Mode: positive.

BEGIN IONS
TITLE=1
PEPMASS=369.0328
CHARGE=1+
203.0374 100 C8H11O4S+
185.0267 73 C8H9O3S+
85.0285 66 C4H5O2+
91.0212 40 C3H7OS+
352.1418 30
285.0075 30 C13H11Cl2O3+ (CH8O2S lost)
113.0232 30 C5H5O3+
334.1339 23
351.0232 20 C14H17Cl2O4S+ (H2O lost)
303.0172 20 C13H13Cl2O4+ (CH6OS lost)
324.1444 19
172.9922 19 C8H7Cl2+
351.1493 16
108.9606 16 C3H3Cl2+
333.1367 16
242.9975 15 C11H9Cl2O2+
287.1277 13
334.1693 13
99.0440 13 C5H7O2+
115.0213 13 C5H7OS+
316.1248 12
123.0803 12 C8H11O+
173.0959 12 C12H13O+
109.0648 11 C7H9O+
249.0307 11 C13H10ClO3+
135.0804 11
187.1120 7 C13H15O+
149.0963 7 C10H13O+
END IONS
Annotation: Ion formula probably C14H19Cl2O5S+. Estimated probability 0.64. RT 257 s.

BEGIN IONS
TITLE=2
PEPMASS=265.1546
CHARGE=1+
265.1546 100 C14H21N2O3+ precursor
219.1499 21 C13H19N2O+ (CH2O2 lost)
247.1459 14
209.1283 6 C11H17N2O2+ (C3H4O lost)
150.0917 6 C9H12NO+
124.0758 6 C7H10NO+
192.1020 6 C11H14NO2+ (C3H7NO lost)
247.1078 5
220.1335 5 C13H18NO2+ (CH3NO lost)
167.1181 4 C9H15N2O+ (C5H6O2 lost)
248.1284 4 C14H18NO3+ (NH3 lost)
233.1287 4 C13H17N2O2+ (CH4O lost)
180.1022 4 C10H14NO2+ (C4H7NO lost)
248.0910 4
205.0976 4 C11H13N2O2+ (C3H8O lost)
204.1386 3 C13H18NO+ (CH3NO2 lost)
223.1442 3 C12H19N2O2+ (C2H2O lost)
159.1167 3 C12H15+
105.0697 3 C8H9+
95.0491 3 C6H7O+
178.1228 3 C11H16NO+ (C3H5NO2 lost)
202.1228 3 C13H16NO+ (CH5NO2 lost)
164.1070 3 C10H14NO+
205.1225 3 C13H17O2+ (CH4N2O lost)
161.0958 2 C11H13O+
131.0857 2 C10H11+
126.0911 2 C7H12NO+
206.1170 2 C12H16NO2+ (C2H5NO lost)
END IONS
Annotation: Ion formula C14H21N2O3+; adduct and structure open. This scan alone may not settle the call. Estimated probability 0.97. RT 231 s.

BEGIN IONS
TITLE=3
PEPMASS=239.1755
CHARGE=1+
239.1749 100 C13H23N2O2+ precursor
112.1120 87 C7H14N+
161.0960 64 C11H13O+ (C2H10N2O lost)
133.1011 37
221.1173 36
179.1065 35 C11H15O2+ (C2H8N2 lost)
175.1119 34 C12H15O+ (CH8N2O lost)
137.0960 28 C9H13O+
100.1121 26 C6H14N+
230.1826 26
203.1066 26
193.1213 22 C12H17O2+ (CH6N2 lost)
221.0923 21
119.0854 20 C9H11+
93.0699 20 C7H9+
195.0916 19
105.0696 18 C8H9+
135.0807 18
107.0856 18 C8H11+
222.1119 18
137.0594 17 C8H9O2+
178.0863 16
123.0805 16 C8H11O+
194.1177 15 C11H16NO2+ (C2H7N lost)
124.0756 15 C7H10NO+
151.1117 15 C10H15O+ (C3H8N2O lost)
83.0493 14 C5H7O+
147.1169 14 C11H15+ (C2H8N2O2 lost)
END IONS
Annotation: C13H23N2O2+; most likely C13H22N2O2 as [M+H]+. No structure assigned. This scan alone may not settle the call. Estimated probability 0.78. RT 262 s.

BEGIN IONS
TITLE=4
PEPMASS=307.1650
307.1650 100 C16H23N2O4+ precursor
289.1522 13
289.1160 9
275.1385 9 C15H19N2O3+ (CH4O lost)
290.1395 6 C16H20NO4+ (NH3 lost)
257.1287 5 C15H17N2O2+ (CH6O2 lost)
124.0755 5 C7H10NO+
247.1431 4 C14H19N2O2+ (C2H4O2 lost)
275.1021 4
263.1382 4 C14H19N2O3+ (C2H4O lost)
262.1435 4 C15H20NO3+ (CH3NO lost)
248.1277 4 C14H18NO3+ (C2H5NO lost)
261.1208 4
262.1075 4 C14H16NO4+ (C2H7N lost)
261.1553 4
245.1280 4 C14H17N2O2+ (C2H6O2 lost)
147.0801 4 C10H11O+
233.1274 3 C13H17N2O2+ (C3H6O2 lost)
173.0959 3 C12H13O+
179.1181 3 C10H15N2O+
140.0703 3 C7H10NO2+
263.1769 3
121.0645 3 C8H9O+
149.0965 3 C10H13O+
201.0911 3 C13H13O2+
201.1274 3 C14H17O+
246.1120 3 C14H16NO3+ (C2H7NO lost)
230.1175 3 C14H16NO2+ (C2H7NO2 lost)
END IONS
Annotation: Ion formula probably C16H23N2O4+. Estimated probability 0.75. RT 240 s.
Candidates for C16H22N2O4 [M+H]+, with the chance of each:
- Diatretol, COC1(CC(C)C)NC(=O)C(O)(Cc2ccccc2)NC1=O (0.13)
- not listed (0.87)

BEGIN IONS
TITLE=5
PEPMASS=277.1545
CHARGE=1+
277.1545 100 C15H21N2O3+ precursor
243.1014 63
187.1114 30 C13H15O+ (C2H6N2O2 lost)
260.1281 29 C15H18NO3+ (NH3 lost)
215.1060 21 C14H15O2+ (CH6N2O lost)
259.1461 13
232.1335 10 C14H18NO2+ (CH3NO lost)
245.1282 9 C14H17N2O2+ (CH4O lost)
259.1068 8
124.0758 7 C7H10NO+
159.0802 7 C11H11O+
147.0805 5 C10H11O+
120.0805 5 C8H10N+
138.0912 4 C8H12NO+
145.0646 4 C10H9O+
157.1008 4 C12H13+
122.0598 3 C7H8NO+
95.0492 3 C6H7O+
214.1225 3 C14H16NO+ (CH5NO2 lost)
145.1009 3
178.0869 3 C10H12NO2+ (C5H9NO lost)
171.1167 3 C13H15+
93.0699 3 C7H9+
117.0697 2
107.0855 2
136.0760 2
83.0491 2
242.1181 2
END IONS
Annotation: Ion formula C15H21N2O3+; adduct and structure open. Estimated probability 0.91. RT 239 s.

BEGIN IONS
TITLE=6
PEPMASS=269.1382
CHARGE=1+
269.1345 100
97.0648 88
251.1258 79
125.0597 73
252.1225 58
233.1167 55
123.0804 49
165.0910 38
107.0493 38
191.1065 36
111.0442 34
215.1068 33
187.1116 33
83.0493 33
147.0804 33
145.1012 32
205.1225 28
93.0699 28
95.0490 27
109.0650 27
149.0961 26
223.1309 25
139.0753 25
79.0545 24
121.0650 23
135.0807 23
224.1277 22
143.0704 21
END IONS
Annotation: Precursor loses 2 H2O to 233.1167, 3 H2O to 215.1068, CH2O2 + H2O to 205.1225, C6H10O4 to 123.0804. Low-mass fragments fit 149.0961 C10H13O+, 143.0704 C7H11O3+, 125.0597 C7H9O2+, 123.0804 C8H11O+, 121.0650 C8H9O+, 111.0442 C6H7O2+, 109.0650 C7H9O+, 107.0493 C7H7O+, 97.0648 C6H9O+, 95.0490 C6H7O+, 93.0699 C7H9+, 83.0493 C5H7O+, 79.0545 C6H7+. RT 233 s.

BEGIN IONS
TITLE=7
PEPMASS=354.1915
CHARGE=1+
354.1920 100 C18H28NO6+ precursor
319.1543 52 C18H23O5+ (H2O + NH3 lost)
337.1291 49
337.1658 36 C18H25O6+ (NH3 lost)
301.1429 35 C18H21O4+ (2 H2O + NH3 lost)
319.1180 33
273.1478 23 C17H21O3+ (CH7NO3 lost)
291.1238 23 C16H19O5+ (C2H9NO lost)
301.1066 19
273.1135 18 C16H17O4+ (C2H11NO2 lost)
336.1794 17 C18H26NO5+ (H2O lost)
180.1383 17 C11H18NO+
255.1374 15 C17H19O2+ (CH9NO4 lost)
336.1441 15
336.2180 14
318.1353 12
241.1225 11 C16H17O2+
145.1008 10
318.1696 10 C18H24NO4+ (2 H2O lost)
257.1536 10 C17H21O2+ (CH7NO4 lost)
291.1592 9 C17H23O4+ (CH5NO2 lost)
259.1347 8
255.1028 8 C16H15O3+ (C2H13NO3 lost)
203.1067 6 C13H15O2+
83.0493 6 C5H7O+
161.0958 6 C11H13O+
171.1174 6 C13H15+
125.0596 6 C7H9O2+
END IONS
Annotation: Ion formula probably C18H28NO6+. Another ion of the same compound would help confirm this. Estimated probability 0.63. RT 262 s.

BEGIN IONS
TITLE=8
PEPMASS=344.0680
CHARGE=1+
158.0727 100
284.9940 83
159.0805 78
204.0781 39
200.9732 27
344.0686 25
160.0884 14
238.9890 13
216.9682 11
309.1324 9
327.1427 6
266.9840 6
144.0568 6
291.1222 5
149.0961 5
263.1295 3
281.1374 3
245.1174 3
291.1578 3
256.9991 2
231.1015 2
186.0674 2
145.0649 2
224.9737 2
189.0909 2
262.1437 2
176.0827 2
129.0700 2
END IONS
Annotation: Reads as calcium adduct ion (CaC9H22NO8S+). Estimated probability 0.66. RT 264 s.

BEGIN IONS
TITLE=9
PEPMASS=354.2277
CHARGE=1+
354.2289 100 C19H32NO5+ precursor
336.2167 69 C19H30NO4+ (H2O lost)
152.1433 21 C10H18N+
246.1849 8 C16H24NO+
337.1285 5
319.1522 4
319.1226 4
218.1906 4 C15H24N+
318.2048 3 C19H28NO3+ (2 H2O lost)
337.1709 3
301.1435 3
204.1750 3
202.1591 2
165.1514 2
336.1483 2
276.1957 2
273.1483 2
273.1121 2
291.1244 2
217.1826 2
188.1436 2
123.0807 2
227.1069 1
99.0441 1
318.1359 1
301.1090 1
318.1712 1
END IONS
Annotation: Tentatively CC(C)(C)c1ccc(CCCNC(C=O)C(O)C(O)C(O)CO)cc1 or a related isomer (C19H31NO5, [M+H]+). Estimated probability 0.67. RT 231 s.

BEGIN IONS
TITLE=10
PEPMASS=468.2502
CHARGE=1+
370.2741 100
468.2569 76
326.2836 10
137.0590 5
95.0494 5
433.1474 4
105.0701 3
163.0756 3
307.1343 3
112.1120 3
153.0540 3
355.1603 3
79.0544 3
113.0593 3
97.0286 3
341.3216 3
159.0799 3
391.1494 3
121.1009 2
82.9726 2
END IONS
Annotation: Tentative formulas, best first: C24H39NO6P+, score 0.36. Precursor loses H3PO4 to 370.2741. RT 234 s.

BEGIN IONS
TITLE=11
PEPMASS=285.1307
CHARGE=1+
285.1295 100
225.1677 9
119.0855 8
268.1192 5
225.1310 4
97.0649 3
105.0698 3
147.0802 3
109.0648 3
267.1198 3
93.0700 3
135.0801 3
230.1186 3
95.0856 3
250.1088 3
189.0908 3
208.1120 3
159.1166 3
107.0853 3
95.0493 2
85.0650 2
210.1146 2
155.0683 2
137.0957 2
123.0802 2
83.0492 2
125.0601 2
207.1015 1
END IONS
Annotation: Precursor loses H2O to 267.1198. Low-mass fragments fit 159.1166 C12H15+, 119.0855 C9H11+, 109.0648 C7H9O+, 107.0853 C8H11+, 105.0698 C8H9+, 97.0649 C6H9O+, 95.0856 C7H11+, 95.0493 C6H7O+, 93.0700 C7H9+, 85.0650 C5H9O+, 83.0492 C5H7O+. RT 240 s.

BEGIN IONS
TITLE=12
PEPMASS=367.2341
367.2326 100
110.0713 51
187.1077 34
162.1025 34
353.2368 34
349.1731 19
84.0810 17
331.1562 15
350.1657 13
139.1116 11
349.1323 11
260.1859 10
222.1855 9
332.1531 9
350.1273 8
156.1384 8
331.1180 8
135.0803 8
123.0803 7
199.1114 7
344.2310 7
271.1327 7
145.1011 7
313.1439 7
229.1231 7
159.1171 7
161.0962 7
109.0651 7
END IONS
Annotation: Low-mass fragments fit 162.1025 C9H12N3+, 159.1171 C12H15+, 156.1384 C9H18NO+, 123.0803 C8H11O+, 110.0713 C5H8N3+, 109.0651 C7H9O+, 84.0810 C5H10N+. Possible markers: 110.0713 (histidine immonium), 84.0810 (lysine or pipecolate immonium). RT 251 s.

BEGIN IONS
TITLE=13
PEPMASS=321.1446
321.1436 100 C16H21N2O5+ precursor
303.1309 20
261.1235 16 C14H17N2O3+ (C2H4O2 lost)
303.1683 14
289.1177 13 C15H17N2O4+ (CH4O lost)
182.0808 12 C9H12NO3+
275.1404 10
108.0444 8 C6H6NO+
289.1539 7
304.1165 6 C16H18NO5+ (NH3 lost)
140.0708 6 C7H10NO2+
150.0553 5 C8H8NO2+
187.1118 5 C13H15O+
242.1171 5 C15H16NO2+ (CH5NO3 lost)
279.0973 5 C13H15N2O5+ (C3H6 lost)
124.0755 5 C7H10NO+
147.1169 5 C11H15+
107.0854 5 C8H11+
121.1012 5
157.1020 5 C12H13+
257.1531 4
91.0541 4 C7H7+
205.0989 4
171.1172 3 C13H15+
131.0860 3 C10H11+
149.0963 3 C10H13O+
85.0648 3 C5H9O+
109.0646 3 C7H9O+
END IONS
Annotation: C16H21N2O5+; most likely C16H20N2O5 as [M+H]+. No structure assigned. Estimated probability 0.76. RT 235 s.

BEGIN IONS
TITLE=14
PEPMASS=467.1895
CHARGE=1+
467.1876 100 C21H32NaO10+ precursor
353.1205 44 C15H22NaO8+
335.1098 35 C15H20NaO7+
253.1043 16 C11H18NaO5+
381.1151 12 C16H22NaO9+ (C5H10O lost)
277.1043 2
109.0643 2
95.0488 1
179.0710 1
149.0949 1
END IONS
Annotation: Ion formula probably C21H32NaO10+. Estimated probability 0.65. RT 255 s.

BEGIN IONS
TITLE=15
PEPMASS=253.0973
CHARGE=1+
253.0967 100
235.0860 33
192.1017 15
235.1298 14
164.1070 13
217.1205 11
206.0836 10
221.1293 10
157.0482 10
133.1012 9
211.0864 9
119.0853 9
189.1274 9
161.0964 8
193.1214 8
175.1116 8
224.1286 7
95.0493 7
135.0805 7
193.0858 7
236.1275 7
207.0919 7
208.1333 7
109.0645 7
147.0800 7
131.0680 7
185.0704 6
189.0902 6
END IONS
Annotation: Precursor loses H2O to 235.0860, HCl to 217.1205, C2H2O to 211.0864, CH2O2 to 207.0919. Low-mass fragments fit 119.0853 C9H11+, 95.0493 C6H7O+. RT 270 s.

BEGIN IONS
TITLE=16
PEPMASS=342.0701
158.0726 100 C11H10O+•
282.9961 86 C12H12BrO3+ (C3H9N lost)
159.0804 73 C11H11O+
204.0781 41 C12H12O3+•
198.9751 30 C8H8BrO+
342.0703 26 C15H21BrNO3+ precursor
160.0883 17 C11H12O+•
325.1278 14
307.1169 13
236.9914 12 C11H10BrO+
214.9702 11 C8H8BrO2+
307.1539 9
264.9855 8 C12H10BrO2+ (C3H11NO lost)
279.1223 7
325.1645 6
289.1426 6
261.1118 6
144.0573 4
289.1066 4
255.0013 3
177.0910 3
247.0956 3
217.1224 3
261.1476 3
159.1168 3
145.0651 3
243.1369 2
205.1225 2
END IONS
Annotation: Ion formula probably C15H21BrNO3+. Estimated probability 0.65. RT 265 s.

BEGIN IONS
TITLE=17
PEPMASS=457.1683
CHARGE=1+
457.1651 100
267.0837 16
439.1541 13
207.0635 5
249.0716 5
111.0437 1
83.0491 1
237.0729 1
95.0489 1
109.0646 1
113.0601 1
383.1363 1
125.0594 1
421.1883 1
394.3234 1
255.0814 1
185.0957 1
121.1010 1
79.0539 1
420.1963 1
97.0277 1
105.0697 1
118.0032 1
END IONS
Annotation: Low-mass fragments fit 113.0601 C6H9O2+, 83.0491 C5H7O+. RT 252 s.

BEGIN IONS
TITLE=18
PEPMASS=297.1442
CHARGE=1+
297.1438 100 C14H21N2O5+ precursor
269.1494 28 C13H21N2O4+ (CO lost)
280.1163 16
124.0757 15 C7H10NO+
251.1400 14 C13H19N2O3+ (CH2O2 lost)
166.0859 14 C9H12NO2+
279.1288 9
252.1215 9
234.1117 9 C13H16NO3+ (CH5NO2 lost)
193.1694 9
233.1148 8
235.1916 8
222.1122 7 C12H16NO3+ (C2H5NO2 lost)
191.1068 7 C12H15O2+
236.1286 7 C13H18NO3+ (CH3NO2 lost)
145.1009 7
137.0957 6 C9H13O+
107.0856 6 C8H11+
119.0856 6 C9H11+
215.1073 6
187.1120 6 C13H15O+
265.1181 6 C13H17N2O4+ (CH4O lost)
147.0807 6 C10H11O+
159.0805 6 C11H11O+
159.1167 6 C12H15+
177.0911 5 C11H13O2+
109.0649 5 C7H9O+
261.1117 5
END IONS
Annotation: Ion formula probably C14H21N2O5+. Estimated probability 0.67. RT 244 s.

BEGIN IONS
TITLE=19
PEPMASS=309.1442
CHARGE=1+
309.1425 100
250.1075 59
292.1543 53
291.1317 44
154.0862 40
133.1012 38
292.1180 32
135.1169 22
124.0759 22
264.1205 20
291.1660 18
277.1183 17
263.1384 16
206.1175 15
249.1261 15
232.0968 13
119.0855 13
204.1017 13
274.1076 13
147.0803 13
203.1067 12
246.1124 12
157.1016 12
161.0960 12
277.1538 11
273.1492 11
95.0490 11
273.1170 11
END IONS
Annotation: Precursor loses NH3 to 292.1180, CH4O to 277.1183, H2O + NH3 to 274.1076, CH2O2 to 263.1384. Low-mass fragments fit 157.1016 C12H13+, 154.0862 C8H12NO2+, 135.1169 C10H15+, 124.0759 C7H10NO+, 119.0855 C9H11+, 95.0490 C6H7O+. RT 249 s.

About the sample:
Source given for the study: environmental samples
Acquired on: Q Exactive
Extract: solid phase extraction (PPL), methanol
Method: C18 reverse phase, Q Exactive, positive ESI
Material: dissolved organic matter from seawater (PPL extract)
Dataset: Lab ETNP 2017 and 2018
